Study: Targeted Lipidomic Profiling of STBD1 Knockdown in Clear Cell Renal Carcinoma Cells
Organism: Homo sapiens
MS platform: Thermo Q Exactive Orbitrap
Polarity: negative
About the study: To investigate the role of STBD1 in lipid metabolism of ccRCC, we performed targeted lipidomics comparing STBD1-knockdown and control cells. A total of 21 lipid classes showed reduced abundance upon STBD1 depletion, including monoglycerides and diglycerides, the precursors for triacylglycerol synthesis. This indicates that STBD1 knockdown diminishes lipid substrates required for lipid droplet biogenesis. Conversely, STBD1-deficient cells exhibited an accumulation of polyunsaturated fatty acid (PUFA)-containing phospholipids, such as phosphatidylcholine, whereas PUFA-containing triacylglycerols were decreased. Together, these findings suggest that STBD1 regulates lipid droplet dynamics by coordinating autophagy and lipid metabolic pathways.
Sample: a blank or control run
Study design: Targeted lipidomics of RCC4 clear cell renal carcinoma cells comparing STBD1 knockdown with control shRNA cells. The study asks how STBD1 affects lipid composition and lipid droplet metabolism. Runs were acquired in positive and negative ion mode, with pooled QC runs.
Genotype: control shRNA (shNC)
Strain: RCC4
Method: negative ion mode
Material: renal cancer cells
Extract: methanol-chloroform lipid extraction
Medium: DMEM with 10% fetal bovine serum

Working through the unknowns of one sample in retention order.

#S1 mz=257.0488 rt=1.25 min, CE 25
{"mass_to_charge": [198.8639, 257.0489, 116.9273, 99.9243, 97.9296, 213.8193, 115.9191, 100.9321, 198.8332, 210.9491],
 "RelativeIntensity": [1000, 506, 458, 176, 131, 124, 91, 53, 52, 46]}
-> Reads as inorganic or metal-containing ion. Confidence 0.80. The spectrum may be mixed.

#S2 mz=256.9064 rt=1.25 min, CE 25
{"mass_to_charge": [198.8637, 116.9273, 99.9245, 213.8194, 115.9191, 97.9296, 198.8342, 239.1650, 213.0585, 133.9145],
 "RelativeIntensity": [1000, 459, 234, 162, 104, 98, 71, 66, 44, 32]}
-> Reads as inorganic or metal-containing ion. Confidence 0.80. The spectrum may be mixed.

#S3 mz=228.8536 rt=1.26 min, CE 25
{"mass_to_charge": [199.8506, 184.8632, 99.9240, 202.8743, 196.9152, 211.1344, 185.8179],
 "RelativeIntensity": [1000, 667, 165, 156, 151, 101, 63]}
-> Reads as inorganic or metal-containing ion. Confidence 0.80. The spectrum may be mixed.

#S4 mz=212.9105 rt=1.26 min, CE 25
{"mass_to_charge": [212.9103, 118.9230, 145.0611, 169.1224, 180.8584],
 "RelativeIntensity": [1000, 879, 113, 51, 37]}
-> Reads as inorganic or metal-containing ion. A better scan would help confirm this. Confidence 0.78. The spectrum may be mixed.

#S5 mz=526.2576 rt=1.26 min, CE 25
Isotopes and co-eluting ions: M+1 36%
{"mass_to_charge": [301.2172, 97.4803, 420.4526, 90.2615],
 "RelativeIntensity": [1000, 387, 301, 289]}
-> Best ion formula, uncertain: C26H41NO8P-.
Peaks: 301.2172: C20H29O2-

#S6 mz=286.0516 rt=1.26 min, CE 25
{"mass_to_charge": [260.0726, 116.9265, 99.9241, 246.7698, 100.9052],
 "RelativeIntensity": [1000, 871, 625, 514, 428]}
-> Reads as inorganic or metal-containing ion. Confidence 0.65.

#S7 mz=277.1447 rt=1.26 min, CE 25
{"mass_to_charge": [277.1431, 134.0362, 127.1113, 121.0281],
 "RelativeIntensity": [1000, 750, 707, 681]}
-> The ion is C16H21O4-. A better scan would help confirm this.

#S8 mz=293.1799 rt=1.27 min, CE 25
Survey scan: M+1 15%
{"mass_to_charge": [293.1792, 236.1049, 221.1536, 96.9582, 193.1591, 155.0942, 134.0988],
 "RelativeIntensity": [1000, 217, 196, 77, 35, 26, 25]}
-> Tentatively Myristyl sulfate, CCCCCCCCCCCCCCOS(=O)(=O)O or a related isomer (C14H30O4S, [M-H]-).

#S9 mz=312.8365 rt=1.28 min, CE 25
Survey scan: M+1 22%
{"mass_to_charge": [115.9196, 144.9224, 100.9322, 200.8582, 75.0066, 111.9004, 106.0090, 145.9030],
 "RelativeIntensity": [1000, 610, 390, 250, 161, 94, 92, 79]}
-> Reads as inorganic or metal-containing ion. Confidence 0.80.

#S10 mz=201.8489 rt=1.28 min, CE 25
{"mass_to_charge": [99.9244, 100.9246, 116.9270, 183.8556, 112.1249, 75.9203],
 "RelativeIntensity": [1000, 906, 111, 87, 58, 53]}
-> Reads as inorganic or metal-containing ion. Confidence 0.80. The spectrum may be mixed.

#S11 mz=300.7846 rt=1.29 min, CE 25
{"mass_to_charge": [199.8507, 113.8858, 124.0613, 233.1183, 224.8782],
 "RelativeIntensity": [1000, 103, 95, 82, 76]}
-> Reads as inorganic or metal-containing ion. Confidence 0.65.

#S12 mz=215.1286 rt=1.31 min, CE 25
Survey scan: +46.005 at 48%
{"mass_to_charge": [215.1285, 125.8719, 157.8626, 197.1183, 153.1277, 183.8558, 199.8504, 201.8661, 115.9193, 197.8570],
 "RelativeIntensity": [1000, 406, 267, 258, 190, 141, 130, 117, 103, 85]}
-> Ion C11H19O4-, likely [M-H]- of C11H20O4; structure open.

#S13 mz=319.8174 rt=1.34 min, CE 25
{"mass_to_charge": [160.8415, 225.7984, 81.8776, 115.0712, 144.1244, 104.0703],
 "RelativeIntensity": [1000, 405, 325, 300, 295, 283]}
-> Reads as inorganic or metal-containing ion. A better scan would help confirm this. Confidence 0.78.

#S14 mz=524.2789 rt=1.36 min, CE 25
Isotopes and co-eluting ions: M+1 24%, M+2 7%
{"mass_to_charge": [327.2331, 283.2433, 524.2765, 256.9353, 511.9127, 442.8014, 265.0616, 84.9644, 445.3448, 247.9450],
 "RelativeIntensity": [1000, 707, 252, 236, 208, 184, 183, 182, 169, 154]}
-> Ion C27H43NO7P-, likely [M-H]- of C27H44NO7P; structure open. A better scan would help confirm this. Confidence 0.93.
Peaks: 283.2433: C21H31-; 327.2331: C22H31O2-; 524.2765: precursor

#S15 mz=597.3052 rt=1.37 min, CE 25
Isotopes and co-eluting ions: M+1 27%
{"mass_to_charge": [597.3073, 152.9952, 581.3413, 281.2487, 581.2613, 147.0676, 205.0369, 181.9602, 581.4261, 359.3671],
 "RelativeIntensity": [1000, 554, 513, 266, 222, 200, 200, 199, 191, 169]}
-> Best ion formula, uncertain: C27H50O12P-. A better scan would help confirm this.

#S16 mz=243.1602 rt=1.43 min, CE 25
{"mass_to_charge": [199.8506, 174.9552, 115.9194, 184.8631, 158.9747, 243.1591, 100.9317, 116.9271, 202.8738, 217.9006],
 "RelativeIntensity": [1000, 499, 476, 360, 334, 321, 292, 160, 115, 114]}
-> Reads as inorganic or metal-containing ion. Confidence 0.80. The spectrum may be mixed.

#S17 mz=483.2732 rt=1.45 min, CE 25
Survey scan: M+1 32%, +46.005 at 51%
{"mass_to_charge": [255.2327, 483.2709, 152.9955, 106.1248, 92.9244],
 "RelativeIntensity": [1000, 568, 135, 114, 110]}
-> Likely the lipid LPG 16:0 (C22H45O9P, [M-H]-). Confidence 0.82.
Peaks: 152.9955: C3H6O5P-; 255.2327: C16H31O2-; 483.2709: precursor

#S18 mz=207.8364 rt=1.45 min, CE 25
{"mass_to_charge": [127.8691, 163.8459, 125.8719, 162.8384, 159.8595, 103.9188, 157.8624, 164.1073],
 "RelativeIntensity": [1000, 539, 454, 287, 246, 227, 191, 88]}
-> Reads as inorganic or metal-containing ion. Confidence 0.80.

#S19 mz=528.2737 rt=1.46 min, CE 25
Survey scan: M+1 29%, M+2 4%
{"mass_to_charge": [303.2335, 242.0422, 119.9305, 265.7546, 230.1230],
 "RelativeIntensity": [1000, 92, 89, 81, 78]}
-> Ion C26H43NO8P-, likely [M-H]- of C26H44NO8P; structure open. A better scan would help confirm this. Confidence 0.81.
Ranked candidates for C26H44NO8P [M-H]-: CCCCCC=CCC=CCC=CCC=CCCCC(=O)OC(COC=O)COP(=O)(O)OCCN (in silico) (0.09); CCCCCC=CCC=CCC=CCC=CCCCC(=O)OCC(COP(=O)(O)OCCN)OC=O (in silico) (0.04); not listed (0.87)
Peaks: 303.2335: C20H31O2-

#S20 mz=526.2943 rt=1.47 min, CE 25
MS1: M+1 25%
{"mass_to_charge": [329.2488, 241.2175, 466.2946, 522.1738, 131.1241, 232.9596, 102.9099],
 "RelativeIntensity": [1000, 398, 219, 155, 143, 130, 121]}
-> Best ion formula, uncertain: C27H45NO7P-. Confidence 0.68.
Peaks: 241.2175: C15H29O2-; 329.2488: C22H33O2-

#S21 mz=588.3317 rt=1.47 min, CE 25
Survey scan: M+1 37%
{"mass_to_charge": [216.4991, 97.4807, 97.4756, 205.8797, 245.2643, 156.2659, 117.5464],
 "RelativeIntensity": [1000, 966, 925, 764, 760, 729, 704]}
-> Best ion formula, uncertain: C29H51NO9P-. A better scan would help confirm this. Some main peaks are unassigned, so the spectrum may be mixed.

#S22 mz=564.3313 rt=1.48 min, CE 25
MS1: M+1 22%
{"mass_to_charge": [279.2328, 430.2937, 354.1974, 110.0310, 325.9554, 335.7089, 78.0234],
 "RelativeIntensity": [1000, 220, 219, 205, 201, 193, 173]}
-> A weak lead: LPC 18:2, C26H50NO7P, [M+HCOO]-. Confidence 0.61.
Peaks: 279.2328: C18H31O2-; 354.1974: C19H31O4P-•; 430.2937: C19H45NO7P-

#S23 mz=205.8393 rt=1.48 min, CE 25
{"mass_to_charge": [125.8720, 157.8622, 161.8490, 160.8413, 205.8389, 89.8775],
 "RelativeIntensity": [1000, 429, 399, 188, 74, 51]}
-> Reads as inorganic or metal-containing ion. Confidence 0.80.

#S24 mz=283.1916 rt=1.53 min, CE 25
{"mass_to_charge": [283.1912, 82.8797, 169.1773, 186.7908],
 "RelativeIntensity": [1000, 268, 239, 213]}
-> Best ion formula, uncertain: C16H27O4-. The spectrum may be mixed.

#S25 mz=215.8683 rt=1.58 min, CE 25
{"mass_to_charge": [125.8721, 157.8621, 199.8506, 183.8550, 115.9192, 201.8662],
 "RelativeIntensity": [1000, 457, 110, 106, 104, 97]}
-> Reads as inorganic or metal-containing ion. Confidence 0.80. The spectrum may be mixed.

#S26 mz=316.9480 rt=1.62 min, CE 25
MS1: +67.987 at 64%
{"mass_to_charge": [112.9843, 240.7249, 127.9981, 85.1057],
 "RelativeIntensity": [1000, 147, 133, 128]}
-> Reads as inorganic or metal-containing ion. Confidence 0.65.

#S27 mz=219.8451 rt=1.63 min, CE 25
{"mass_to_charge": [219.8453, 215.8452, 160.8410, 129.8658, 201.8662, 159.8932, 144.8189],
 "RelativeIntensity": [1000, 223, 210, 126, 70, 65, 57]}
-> Reads as inorganic or metal-containing ion. Confidence 0.80. The spectrum may be mixed.

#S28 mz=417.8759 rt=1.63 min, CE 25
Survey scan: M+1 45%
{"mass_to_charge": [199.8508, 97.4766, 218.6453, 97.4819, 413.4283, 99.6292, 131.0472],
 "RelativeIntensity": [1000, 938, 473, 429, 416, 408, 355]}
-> Reads as inorganic or metal-containing ion. A better scan would help confirm this. Confidence 0.78.

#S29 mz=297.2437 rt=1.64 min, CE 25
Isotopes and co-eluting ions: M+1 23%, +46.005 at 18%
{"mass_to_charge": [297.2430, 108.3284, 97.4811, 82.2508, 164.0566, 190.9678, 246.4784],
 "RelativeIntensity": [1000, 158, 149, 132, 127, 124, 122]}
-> Best ion formula, uncertain: C18H33O3-. A better scan would help confirm this.

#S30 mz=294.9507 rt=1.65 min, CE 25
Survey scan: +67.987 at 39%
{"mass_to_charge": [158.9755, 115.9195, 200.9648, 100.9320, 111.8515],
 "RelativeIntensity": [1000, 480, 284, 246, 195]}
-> Reads as inorganic or metal-containing ion. Confidence 0.80.
